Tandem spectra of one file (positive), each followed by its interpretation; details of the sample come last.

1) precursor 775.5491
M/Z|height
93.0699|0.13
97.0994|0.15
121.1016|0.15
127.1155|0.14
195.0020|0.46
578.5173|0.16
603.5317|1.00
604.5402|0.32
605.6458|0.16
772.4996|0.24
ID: Tentative composition C42H80O10P+. Observed at 548 s.

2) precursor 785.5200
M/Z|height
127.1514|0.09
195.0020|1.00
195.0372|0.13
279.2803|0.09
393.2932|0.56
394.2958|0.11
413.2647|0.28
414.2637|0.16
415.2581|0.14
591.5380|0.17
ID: Tentative composition C41H79NaO10P+. Observed at 566 s.
Assigned peaks: 195.0020 C3H9NaO6P+

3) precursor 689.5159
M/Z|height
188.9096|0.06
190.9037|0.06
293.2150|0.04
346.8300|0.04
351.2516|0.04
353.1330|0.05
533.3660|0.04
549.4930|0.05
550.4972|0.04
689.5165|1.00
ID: Tentative composition C38H74O8P+. This scan alone may not settle the call. Observed at 573 s.

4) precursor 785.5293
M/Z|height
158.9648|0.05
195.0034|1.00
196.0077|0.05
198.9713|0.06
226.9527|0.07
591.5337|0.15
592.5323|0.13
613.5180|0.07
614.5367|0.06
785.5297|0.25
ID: Tentative composition C41H79NaO10P+. Observed at 841 s.

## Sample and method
Source given for the study: environmental samples
Acquired on: maXis
Preparation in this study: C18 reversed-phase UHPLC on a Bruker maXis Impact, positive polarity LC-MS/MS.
Setting: cave
Material: bacterial isolate
Study: Cave Bacteria Metabolic Profiling
